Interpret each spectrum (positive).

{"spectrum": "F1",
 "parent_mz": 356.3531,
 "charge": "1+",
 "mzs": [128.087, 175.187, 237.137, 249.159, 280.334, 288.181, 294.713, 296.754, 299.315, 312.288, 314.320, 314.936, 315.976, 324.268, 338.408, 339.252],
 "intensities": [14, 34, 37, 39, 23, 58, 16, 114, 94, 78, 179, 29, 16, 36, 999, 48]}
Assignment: The ion is C22H46NO2+. This scan alone may not settle the call. Much of the strong signal is not assigned to this ion. Observed at 1479 s.

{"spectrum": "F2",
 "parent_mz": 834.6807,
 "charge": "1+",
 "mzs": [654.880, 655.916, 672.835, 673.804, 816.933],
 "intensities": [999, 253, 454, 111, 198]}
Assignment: The ion is C48H93NNaO8+. Another ion of the same compound would help confirm this. Observed at 1474 s.

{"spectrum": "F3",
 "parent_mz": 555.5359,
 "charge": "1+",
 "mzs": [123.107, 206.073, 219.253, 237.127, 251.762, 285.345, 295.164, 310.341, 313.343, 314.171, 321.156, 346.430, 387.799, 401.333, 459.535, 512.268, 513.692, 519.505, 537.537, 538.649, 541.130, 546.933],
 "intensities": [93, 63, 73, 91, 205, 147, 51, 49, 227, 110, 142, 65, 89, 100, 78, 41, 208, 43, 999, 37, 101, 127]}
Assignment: Best ion formula, uncertain: C35H71O4+. Another ion of the same compound would help confirm this. Much of the strong signal is not assigned to this ion. Observed at 1463 s.

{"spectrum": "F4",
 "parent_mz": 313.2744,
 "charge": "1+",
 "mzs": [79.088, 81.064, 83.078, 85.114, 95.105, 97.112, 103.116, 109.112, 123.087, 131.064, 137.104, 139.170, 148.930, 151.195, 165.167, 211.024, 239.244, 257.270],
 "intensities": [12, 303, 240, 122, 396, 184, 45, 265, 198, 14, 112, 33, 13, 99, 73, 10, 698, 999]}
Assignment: Best ion formula, uncertain: C19H37O3+. This scan alone may not settle the call. Much of the strong signal is not assigned to this ion. Observed at 1464 s.

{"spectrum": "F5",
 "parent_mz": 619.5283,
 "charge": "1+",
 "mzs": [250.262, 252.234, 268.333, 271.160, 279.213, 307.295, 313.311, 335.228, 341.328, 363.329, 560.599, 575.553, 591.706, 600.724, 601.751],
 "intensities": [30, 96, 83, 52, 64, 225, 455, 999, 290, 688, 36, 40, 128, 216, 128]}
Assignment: Best ion formula, uncertain: C37H72NaO5+. Another ion of the same compound would help confirm this. Observed at 1469 s.

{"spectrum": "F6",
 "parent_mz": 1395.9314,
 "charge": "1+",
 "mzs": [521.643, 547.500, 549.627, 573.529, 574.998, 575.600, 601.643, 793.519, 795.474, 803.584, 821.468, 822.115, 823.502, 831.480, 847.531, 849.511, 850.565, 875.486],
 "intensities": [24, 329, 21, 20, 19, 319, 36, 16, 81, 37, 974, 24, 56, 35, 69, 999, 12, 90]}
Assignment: Best ion formula, uncertain: C75H138NaO17P2+. This scan alone may not settle the call. Much of the strong signal is not assigned to this ion. Observed at 1481 s.

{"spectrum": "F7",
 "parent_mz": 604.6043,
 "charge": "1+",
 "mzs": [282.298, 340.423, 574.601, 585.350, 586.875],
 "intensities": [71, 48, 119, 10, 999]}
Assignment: The ion is C40H78NO2+. This scan alone may not settle the call. Much of the strong signal is not assigned to this ion. Observed at 1478 s.

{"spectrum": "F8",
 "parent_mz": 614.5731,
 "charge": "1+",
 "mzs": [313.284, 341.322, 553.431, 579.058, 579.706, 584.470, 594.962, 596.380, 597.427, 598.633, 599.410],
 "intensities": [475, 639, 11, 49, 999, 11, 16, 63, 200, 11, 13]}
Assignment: Best ion formula, uncertain: C37H76NO5+. This scan alone may not settle the call. Much of the strong signal is not assigned to this ion. Observed at 1462 s.

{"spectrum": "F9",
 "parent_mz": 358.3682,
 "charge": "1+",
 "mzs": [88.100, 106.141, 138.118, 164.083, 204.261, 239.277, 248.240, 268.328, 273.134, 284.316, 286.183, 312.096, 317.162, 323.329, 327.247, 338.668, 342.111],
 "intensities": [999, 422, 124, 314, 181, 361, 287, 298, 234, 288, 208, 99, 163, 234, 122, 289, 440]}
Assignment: The ion is C22H48NO2+. This scan alone may not settle the call. Much of the strong signal is not assigned to this ion. Observed at 1485 s.

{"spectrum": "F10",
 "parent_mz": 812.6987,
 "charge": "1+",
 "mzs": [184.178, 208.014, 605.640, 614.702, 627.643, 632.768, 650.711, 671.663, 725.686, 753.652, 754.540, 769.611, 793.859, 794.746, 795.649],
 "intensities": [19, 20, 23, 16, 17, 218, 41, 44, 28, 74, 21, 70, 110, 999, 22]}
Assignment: The ion is C48H94NO8+. This scan alone may not settle the call. Much of the strong signal is not assigned to this ion. Observed at 1482 s.

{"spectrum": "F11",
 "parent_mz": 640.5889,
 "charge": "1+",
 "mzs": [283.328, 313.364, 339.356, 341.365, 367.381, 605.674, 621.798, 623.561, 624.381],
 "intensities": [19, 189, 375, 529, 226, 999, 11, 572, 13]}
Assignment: Best ion formula, uncertain: C39H78NO5+. Much of the strong signal is not assigned to this ion. Observed at 1465 s.

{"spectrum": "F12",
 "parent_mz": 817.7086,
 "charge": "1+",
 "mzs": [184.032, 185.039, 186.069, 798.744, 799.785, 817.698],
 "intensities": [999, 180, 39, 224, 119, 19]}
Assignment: Best ion formula, uncertain: C47H96N2O6P+. What was isolated is the M+2 isotope of that ion. (p = 0.51). Observed at 1465 s.

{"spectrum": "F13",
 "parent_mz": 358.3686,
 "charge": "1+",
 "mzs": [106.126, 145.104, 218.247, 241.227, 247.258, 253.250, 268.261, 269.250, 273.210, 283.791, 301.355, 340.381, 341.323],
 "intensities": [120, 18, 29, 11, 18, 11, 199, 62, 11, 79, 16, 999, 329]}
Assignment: Best ion formula, uncertain: C22H48NO2+. This scan alone may not settle the call. Much of the strong signal is not assigned to this ion. Observed at 1458 s.

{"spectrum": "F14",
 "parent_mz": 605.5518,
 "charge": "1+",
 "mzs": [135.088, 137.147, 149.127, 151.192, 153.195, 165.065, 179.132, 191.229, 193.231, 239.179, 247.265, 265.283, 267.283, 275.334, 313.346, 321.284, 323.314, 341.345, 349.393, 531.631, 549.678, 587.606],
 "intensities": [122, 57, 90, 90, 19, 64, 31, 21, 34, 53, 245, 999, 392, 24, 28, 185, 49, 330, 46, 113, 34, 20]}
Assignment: The ion is C39H73O4+. This scan alone may not settle the call. Much of the strong signal is not assigned to this ion. Observed at 1467 s.

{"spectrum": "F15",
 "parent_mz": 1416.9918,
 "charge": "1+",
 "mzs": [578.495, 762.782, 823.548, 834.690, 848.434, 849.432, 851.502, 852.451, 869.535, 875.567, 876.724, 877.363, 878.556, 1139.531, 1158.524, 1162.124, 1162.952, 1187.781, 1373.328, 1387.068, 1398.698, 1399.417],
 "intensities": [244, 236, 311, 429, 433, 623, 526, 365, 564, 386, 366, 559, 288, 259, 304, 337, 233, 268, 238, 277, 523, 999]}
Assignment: Best ion formula, uncertain: C77H144NO17P2+. This scan alone may not settle the call. Much of the strong signal is not assigned to this ion. Observed at 1484 s.

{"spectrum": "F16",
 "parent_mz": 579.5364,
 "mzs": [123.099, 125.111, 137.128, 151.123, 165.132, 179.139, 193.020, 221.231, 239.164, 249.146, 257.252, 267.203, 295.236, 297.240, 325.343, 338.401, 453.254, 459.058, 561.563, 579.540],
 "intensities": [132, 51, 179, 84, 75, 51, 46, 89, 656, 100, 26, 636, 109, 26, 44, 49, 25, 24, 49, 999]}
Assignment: The ion is C37H71O4+. This scan alone may not settle the call. Observed at 1469 s.

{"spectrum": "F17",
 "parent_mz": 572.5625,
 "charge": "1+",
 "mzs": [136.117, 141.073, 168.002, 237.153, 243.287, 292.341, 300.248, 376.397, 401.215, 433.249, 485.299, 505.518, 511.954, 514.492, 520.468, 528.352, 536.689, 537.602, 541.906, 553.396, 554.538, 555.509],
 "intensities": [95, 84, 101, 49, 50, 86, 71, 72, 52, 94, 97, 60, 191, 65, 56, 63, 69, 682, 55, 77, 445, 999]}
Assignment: Best ion formula, uncertain: C35H74NO4+. This scan alone may not settle the call. Observed at 1472 s.

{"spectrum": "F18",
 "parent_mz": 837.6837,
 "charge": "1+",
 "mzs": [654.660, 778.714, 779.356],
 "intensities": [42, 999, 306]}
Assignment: The ion is C47H95N2NaO6P+. This scan alone may not settle the call. Observed at 1473 s.

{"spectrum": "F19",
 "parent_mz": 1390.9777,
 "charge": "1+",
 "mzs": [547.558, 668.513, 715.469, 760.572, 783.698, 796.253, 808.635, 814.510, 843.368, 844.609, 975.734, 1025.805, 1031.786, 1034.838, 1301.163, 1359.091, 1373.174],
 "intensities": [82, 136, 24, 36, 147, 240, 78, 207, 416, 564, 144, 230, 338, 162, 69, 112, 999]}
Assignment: Best ion formula, uncertain: C75H142NO17P2+. This scan alone may not settle the call. Much of the strong signal is not assigned to this ion. Observed at 1479 s.

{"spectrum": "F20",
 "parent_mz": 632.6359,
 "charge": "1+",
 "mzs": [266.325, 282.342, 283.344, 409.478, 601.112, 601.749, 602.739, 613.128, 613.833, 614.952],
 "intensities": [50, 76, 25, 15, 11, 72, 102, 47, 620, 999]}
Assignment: Likely inorganic or metal-containing ion. (p = 0.65). Observed at 1476 s.

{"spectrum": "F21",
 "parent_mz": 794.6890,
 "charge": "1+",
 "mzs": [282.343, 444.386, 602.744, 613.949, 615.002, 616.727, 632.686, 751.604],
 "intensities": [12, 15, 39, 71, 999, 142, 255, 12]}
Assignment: The ion is C48H92NO7+. This scan alone may not settle the call. Much of the strong signal is not assigned to this ion. Observed at 1475 s.

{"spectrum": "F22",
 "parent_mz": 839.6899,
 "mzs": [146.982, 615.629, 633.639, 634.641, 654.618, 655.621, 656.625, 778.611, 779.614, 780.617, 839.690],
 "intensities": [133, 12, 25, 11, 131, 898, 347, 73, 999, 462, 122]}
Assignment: Best ion formula, uncertain: C47H95N2NaO6P+. What was isolated is the M+2 isotope of that ion. (p = 0.68). Observed at 1467 s.

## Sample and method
Species: Homo sapiens
Instrument: LTQ Orbitrap Velos
Sample metadata: strain: HEK293T; treatment: viral protein NSP4 plasmid; time: 48 h; material: cells
Dataset: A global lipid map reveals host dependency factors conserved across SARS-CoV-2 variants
